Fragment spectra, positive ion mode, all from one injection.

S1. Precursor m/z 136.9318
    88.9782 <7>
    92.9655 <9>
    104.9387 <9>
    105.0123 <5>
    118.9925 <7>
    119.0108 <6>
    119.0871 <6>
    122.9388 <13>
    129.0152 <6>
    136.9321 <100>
Likely inorganic or metal-containing ion. RT 503 s.

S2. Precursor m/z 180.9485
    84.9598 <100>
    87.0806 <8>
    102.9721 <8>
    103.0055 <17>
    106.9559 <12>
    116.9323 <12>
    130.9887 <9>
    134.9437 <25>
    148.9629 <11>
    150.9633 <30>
Likely inorganic or metal-containing ion. RT 477 s.

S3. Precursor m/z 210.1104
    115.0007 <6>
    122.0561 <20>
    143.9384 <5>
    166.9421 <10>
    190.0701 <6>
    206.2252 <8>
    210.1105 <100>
Ion formula C9H17NNaO3+; adduct and structure open. Another ion of the same compound would help confirm this. RT 507 s.

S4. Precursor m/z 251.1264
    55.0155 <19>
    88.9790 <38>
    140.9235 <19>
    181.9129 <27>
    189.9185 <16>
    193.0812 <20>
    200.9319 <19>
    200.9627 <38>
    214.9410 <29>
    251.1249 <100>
Ion formula probably C12H20NaO4+. A better scan would help confirm this. Much of the strong signal is not assigned to this ion. RT 489 s.

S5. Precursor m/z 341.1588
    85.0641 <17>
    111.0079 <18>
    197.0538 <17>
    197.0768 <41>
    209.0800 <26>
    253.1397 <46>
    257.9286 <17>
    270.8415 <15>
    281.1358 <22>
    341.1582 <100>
Ion formula probably C15H26NaO7+. The call may need more than this one scan. RT 513 s.

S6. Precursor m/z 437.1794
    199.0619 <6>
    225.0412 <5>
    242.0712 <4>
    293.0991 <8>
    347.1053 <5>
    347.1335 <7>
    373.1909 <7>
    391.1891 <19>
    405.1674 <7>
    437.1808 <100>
Ion formula probably C17H34KO10+. Another ion of the same compound would help confirm this. RT 500 s.

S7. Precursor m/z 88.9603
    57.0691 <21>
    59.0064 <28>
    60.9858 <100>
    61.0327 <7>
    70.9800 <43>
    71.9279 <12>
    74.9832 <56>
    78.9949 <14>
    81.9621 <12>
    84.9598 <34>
Likely inorganic or metal-containing ion. RT 497 s.

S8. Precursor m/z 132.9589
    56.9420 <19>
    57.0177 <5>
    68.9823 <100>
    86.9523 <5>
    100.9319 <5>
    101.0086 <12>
Likely inorganic or metal-containing ion. RT 460 s.

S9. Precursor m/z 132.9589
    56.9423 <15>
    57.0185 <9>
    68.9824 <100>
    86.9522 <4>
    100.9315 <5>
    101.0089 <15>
Likely inorganic or metal-containing ion. RT 491 s.

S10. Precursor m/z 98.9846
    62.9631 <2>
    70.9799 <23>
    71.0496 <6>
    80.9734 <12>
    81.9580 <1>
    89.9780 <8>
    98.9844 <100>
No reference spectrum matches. No formula scored well. Neutral losses: H2O to 80.9734. RT 487 s.

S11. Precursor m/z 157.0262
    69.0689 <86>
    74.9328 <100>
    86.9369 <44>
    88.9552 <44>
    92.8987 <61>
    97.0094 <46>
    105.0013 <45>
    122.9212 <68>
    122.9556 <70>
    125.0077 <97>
Likely inorganic or metal-containing ion. RT 459 s.

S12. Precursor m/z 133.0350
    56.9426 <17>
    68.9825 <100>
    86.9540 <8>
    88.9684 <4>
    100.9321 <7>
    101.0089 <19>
Reads as magnesium adduct ion (MgC3H9O4+). RT 487 s.

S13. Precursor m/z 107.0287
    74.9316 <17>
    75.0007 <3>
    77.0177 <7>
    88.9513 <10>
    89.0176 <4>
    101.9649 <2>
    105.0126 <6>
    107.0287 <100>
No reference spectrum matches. No formula scored well. Neutral losses: H2O to 89.0176, CH2O to 77.0177. RT 471 s.

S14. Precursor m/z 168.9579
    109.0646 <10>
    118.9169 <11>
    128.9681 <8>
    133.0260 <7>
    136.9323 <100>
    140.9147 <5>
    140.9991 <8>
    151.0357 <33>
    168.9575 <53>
Likely inorganic or metal-containing ion. A better scan would help confirm this. RT 494 s.

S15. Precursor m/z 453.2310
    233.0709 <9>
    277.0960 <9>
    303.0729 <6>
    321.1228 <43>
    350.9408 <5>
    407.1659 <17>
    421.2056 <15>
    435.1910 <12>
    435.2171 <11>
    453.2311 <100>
Ion C25H30FN4O3+, likely [M+H]+ of C25H29FN4O3; structure open. RT 465 s.
Ranked candidates for C25H29FN4O3 [M+H]+: COC(O)c1cnc(N)c(NC(=O)C(C)C2CCC(c3ccnc4ccc(F)cc34)CC2)c1, p=0.10; other, p=0.90
Peak formulas, by exact mass: 453.2311 = C25H30FN4O3+ (precursor); 421.2056 = C24H26FN4O2+ loss of CH4O; 407.1659 = C23H22FN3O3+•; 321.1228 = C19H17N2O3+; 233.0709 = C15H9N2O+

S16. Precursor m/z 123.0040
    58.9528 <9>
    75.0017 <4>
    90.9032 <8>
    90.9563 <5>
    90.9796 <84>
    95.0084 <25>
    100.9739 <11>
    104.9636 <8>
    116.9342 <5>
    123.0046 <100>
Likely inorganic or metal-containing ion. RT 490 s.

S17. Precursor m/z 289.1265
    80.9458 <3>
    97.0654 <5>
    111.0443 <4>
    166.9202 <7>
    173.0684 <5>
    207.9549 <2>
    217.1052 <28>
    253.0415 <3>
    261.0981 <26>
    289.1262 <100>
Ion formula C11H22NaO7+; adduct and structure open. A better scan would help confirm this. RT 504 s.

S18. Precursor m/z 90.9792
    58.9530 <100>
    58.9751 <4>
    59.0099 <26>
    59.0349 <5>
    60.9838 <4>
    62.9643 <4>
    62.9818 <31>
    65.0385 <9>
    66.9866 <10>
Likely inorganic or metal-containing ion. RT 476 s.

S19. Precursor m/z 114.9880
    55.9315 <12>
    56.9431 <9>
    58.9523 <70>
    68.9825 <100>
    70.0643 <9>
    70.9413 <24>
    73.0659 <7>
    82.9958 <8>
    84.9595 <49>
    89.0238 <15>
Likely inorganic or metal-containing ion. A better scan would help confirm this. RT 492 s.

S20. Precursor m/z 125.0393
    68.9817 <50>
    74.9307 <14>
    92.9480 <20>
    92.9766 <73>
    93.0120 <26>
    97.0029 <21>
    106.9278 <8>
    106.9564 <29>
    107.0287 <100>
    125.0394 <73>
Reads as aluminium adduct ion (AlC2H10O4+). RT 462 s.

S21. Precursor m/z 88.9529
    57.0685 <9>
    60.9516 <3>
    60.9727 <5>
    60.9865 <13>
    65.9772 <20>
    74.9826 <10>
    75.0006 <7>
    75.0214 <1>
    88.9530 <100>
Likely inorganic or metal-containing ion. RT 495 s.

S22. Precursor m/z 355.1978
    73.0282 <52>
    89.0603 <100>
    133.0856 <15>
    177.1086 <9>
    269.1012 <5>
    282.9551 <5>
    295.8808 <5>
Ion formula probably C15H31O9+. Another ion of the same compound would help confirm this. RT 469 s.
Peak formulas, by exact mass: 133.0856 = C6H13O3+; 89.0603 = C4H9O2+; 73.0282 = C3H5O2+

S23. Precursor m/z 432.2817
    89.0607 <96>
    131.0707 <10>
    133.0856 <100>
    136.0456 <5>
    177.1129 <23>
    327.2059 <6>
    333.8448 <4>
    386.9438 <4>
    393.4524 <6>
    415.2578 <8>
[M+NH4]+ of C18H38O10, probably Nonaethylene glycol, OCCOCCOCCOCCOCCOCCOCCOCCOCCO. Class: Organooxygen compounds. RT 479 s.
Ranked candidates for C18H38O10 [M+NH4]+: Nonaethylene glycol, OCCOCCOCCOCCOCCOCCOCCOCCOCCO, p=0.86; other, p=0.14
Peak formulas, by exact mass: 177.1129 = C8H17O4+ from *CCOCCOCCOCCO; 133.0856 = C6H13O3+ from *CCOCCOCCO; 131.0707 = C6H11O3+; 89.0607 = C4H9O2+ from *CCOCCO

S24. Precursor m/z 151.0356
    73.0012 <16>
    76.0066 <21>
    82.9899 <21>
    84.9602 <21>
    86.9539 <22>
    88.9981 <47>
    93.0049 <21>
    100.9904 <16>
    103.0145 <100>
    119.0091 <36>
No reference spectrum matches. Tentative formulas, best first: C3H7N2O5+, score 0.59. If right, neutral C3H6N2O5, [M+H]+. Assuming C3H7N2O5+: fragments: 119.0091 C2H3N2O4+, 103.0145 C2H3N2O3+. Neutral losses: CH4O to 119.0091. RT 481 s.

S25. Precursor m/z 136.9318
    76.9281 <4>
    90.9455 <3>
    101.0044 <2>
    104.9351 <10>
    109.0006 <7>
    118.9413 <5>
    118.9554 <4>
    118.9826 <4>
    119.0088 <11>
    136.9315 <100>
Likely inorganic or metal-containing ion. RT 470 s.

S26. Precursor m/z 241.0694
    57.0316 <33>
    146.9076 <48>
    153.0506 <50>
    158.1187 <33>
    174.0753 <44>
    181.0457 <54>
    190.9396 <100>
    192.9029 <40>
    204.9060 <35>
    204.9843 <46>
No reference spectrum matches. No formula scored well. RT 508 s.

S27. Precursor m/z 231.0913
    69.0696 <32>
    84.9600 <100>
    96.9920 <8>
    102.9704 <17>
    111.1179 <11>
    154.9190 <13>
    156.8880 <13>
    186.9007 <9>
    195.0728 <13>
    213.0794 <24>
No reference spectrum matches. Tentative formulas, best first: C9H21KO2P+, score 0.08. Neutral losses: H2O to 213.0794. RT 508 s.

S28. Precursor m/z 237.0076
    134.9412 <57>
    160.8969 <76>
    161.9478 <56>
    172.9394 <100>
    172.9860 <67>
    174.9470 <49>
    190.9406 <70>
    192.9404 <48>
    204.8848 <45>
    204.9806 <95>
Likely inorganic or metal-containing ion. RT 482 s.

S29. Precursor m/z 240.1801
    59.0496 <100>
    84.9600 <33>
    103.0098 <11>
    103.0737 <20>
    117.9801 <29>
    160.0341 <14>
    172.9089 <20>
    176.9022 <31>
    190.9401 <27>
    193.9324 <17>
Ion formula C10H26NO5+; adduct and structure open. A better scan would help confirm this. Much of the strong signal is not assigned to this ion. RT 466 s.

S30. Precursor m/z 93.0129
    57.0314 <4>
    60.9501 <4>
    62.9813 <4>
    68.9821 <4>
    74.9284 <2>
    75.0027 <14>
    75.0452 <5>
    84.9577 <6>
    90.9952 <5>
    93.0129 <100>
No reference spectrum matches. No formula scored well. Neutral losses: H2O to 75.0027. RT 485 s.

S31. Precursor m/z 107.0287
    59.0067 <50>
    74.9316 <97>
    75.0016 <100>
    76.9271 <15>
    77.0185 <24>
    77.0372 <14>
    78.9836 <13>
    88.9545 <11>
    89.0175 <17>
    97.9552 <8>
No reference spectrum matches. No formula scored well. Neutral losses: H2O to 89.0175, CH2O to 77.0185, CH4O to 75.0016. RT 502 s.

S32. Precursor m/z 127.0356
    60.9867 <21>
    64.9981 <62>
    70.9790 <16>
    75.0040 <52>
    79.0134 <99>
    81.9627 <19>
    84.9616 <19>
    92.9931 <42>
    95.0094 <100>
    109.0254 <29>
Reads as magnesium adduct ion (MgC3H7N2O2+). RT 508 s.

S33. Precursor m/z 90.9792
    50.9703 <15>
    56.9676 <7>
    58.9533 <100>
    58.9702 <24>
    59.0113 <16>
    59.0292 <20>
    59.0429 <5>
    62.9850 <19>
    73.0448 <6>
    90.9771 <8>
Likely inorganic or metal-containing ion. RT 509 s.

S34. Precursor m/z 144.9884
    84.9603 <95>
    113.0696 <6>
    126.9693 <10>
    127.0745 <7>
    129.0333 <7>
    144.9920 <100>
Likely inorganic or metal-containing ion. RT 479 s.

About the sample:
Species: Mus musculus
Acquired on: 6545 Q-TOF LC/MS
Preparation in this study: BALF extracted with chloroform-methanol-water (1:3:1); LC-MS/MS on Agilent 6545 Q-TOF, Poroshell 120 SB-C18 column (2.1 x 100 mm, 2.7 um), positive electrospray.
Study design: Bronchoalveolar lavage fluid from mice with or without induced acute respiratory distress syndrome was analysed by untargeted metabolomics. ARDS mice were treated with engineered extracellular vesicles carrying IL-10 or IL-4, and compared with sham-treated and LPS-only mice and with healthy controls.
This injection: material: bronchoalveolar lavage fluid; health: healthy; treatment: untreated control; extract: chloroform-methanol-water (1:3:1); latitude and longitude as deposited: 40.00 N, 83.02 W
Project: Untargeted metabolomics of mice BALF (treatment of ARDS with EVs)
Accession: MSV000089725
